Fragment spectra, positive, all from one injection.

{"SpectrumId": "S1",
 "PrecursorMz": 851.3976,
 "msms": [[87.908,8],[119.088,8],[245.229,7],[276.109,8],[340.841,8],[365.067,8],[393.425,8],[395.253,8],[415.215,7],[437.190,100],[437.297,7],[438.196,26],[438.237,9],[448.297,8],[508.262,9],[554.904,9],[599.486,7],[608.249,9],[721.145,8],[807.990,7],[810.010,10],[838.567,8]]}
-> Best ion formula, uncertain: C48H60NaO12+. A better scan would help confirm this. (p = 0.77). tR 367 s.
Peak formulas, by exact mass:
- 395.253: C24H36NaO3+
- 415.215: C17H35O11+

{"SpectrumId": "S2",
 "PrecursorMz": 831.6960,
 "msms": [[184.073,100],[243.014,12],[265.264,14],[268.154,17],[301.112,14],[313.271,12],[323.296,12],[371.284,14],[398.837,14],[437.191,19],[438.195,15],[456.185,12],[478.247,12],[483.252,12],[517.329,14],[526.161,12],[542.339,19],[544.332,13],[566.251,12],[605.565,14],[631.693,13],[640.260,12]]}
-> Best ion formula, uncertain: C47H96N2O7P+. A better scan would help confirm this. tR 382 s.

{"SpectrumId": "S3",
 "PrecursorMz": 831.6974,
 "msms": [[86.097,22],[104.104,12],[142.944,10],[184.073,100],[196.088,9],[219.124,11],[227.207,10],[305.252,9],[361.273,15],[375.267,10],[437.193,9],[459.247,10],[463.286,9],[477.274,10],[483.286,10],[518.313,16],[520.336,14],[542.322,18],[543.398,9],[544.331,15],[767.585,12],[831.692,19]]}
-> Best ion formula, uncertain: C47H96N2O7P+. tR 389 s.
Peak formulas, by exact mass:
- 86.097: C5H12N+
- 361.273: C23H37O3+
- 520.336: C26H51NO7P+
- 831.692: precursor

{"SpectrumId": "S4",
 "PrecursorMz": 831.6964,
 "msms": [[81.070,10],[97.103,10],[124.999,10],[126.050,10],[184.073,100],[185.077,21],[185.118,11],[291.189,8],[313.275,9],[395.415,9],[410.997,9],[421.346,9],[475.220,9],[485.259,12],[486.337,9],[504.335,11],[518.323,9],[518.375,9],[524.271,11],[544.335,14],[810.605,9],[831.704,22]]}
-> Best ion formula, uncertain: C47H96N2O7P+. (p = 0.65). tR 404 s.
Peak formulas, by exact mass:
- 81.070: C6H9+
- 185.118: C10H17O3+

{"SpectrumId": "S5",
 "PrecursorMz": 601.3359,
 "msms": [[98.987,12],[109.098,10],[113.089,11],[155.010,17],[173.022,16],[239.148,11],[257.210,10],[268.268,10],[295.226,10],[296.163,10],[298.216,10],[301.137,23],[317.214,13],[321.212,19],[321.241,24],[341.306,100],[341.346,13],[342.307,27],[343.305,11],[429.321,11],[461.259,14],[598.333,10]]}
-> A weak lead: LPI 18:0, C27H53O12P, [M+H]+. (p = 0.58). tR 436 s.
Peak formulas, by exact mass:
- 155.010: C3H8O5P+
- 173.022: C3H10O6P+
- 239.148: C10H23O6+
- 257.210: C15H29O3+
- 295.226: C18H31O3+
- 296.163: C16H24O5+•
- 321.241: C20H33O3+
- 341.306: C21H41O3+
- 429.321: C24H45O6+

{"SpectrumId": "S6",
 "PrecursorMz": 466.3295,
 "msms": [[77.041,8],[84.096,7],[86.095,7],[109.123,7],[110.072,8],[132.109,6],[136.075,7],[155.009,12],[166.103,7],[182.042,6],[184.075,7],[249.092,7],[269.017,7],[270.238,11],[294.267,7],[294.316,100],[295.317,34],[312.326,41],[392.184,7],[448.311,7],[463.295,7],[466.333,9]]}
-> Likely the lipid LPE O-18:1 (C23H48NO6P, [M+H]+). (p = 0.75). tR 459 s.
Peak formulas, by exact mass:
- 136.075: C8H10NO+
- 294.316: C20H40N+
- 312.326: C20H42NO+
- 466.333: precursor

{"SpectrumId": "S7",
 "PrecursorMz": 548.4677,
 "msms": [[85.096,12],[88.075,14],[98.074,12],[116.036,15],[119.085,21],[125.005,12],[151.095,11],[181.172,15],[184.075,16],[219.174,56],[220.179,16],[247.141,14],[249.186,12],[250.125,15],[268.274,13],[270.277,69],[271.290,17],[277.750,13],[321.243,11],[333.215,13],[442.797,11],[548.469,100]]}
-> Low-mass fragments fit 119.085 C9H11+, 88.075 C4H10NO+. tR 486 s.

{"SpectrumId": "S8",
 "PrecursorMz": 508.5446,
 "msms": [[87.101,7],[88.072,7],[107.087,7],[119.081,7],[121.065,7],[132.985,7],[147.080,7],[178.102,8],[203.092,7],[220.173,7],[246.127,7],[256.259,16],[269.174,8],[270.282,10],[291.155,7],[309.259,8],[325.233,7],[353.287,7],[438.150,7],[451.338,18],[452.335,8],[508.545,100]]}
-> Best ion formula, uncertain: C34H70NO+. A better scan would help confirm this. tR 504 s.

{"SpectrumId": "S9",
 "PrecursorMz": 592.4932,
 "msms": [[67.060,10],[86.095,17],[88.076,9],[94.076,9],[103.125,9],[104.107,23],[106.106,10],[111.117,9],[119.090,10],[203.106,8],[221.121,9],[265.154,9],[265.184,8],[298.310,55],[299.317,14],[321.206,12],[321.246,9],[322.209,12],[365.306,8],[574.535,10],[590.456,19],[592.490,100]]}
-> Low-mass fragments fit 111.117 C8H15+, 104.107 C5H14NO+, 88.076 C4H10NO+. tR 530 s.

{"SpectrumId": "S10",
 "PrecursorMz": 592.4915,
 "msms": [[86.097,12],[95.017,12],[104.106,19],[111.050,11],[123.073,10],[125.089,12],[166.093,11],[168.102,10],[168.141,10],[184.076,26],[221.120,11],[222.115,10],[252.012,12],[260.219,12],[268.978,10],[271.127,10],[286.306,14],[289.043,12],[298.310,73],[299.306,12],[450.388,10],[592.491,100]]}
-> Low-mass fragments fit 86.097 C5H12N+. tR 541 s.

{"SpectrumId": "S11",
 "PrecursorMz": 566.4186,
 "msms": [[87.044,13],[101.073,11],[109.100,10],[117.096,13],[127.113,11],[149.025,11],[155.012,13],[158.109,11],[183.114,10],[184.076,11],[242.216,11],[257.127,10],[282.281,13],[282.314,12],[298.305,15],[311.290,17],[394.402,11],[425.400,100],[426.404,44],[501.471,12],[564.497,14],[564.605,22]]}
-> Best ion formula, uncertain: C29H61NO7P+. Likely class: Glycerophospholipids. (p = 0.84). tR 589 s.
Peak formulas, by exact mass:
- 87.044: C4H7O2+
- 109.100: C8H13+
- 127.113: C8H15O+
- 183.114: C7H20O3P+
- 282.314: C19H40N+
- 394.402: C26H52NO+
- 425.400: C27H53O3+

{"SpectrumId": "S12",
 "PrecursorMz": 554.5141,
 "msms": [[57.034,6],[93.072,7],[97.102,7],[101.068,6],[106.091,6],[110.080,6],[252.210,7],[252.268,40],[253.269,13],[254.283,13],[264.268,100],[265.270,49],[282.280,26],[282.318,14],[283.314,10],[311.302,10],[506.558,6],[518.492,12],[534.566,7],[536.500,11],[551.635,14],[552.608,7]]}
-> Likely the lipid Cer 34:1;O3 (C34H67NO4, [M+H]+). (p = 0.75). tR 725 s.
Peak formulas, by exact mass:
- 57.034: C3H5O+
- 97.102: C7H13+
- 252.268: C17H34N+
- 254.283: C17H36N+
- 264.268: C18H34N+
- 282.280: C18H36NO+
- 518.492: C34H64NO2+ loss of 2 H2O
- 536.500: C34H66NO3+ loss of H2O

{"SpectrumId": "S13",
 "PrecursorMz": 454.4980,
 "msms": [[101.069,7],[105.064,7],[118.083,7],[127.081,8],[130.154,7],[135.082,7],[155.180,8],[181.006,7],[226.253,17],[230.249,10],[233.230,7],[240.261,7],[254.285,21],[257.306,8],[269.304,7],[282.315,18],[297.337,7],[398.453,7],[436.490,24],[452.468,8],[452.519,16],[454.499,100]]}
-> Best ion formula, uncertain: C30H64NO+. tR 739 s.

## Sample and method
Study organism: Pseudomonas aeruginosa group
Acquired on: maXis
Setting: pH 6
Material: sputum culture in artificial CF medium
Health: cystic fibrosis
Study: WinCF pH Experiments
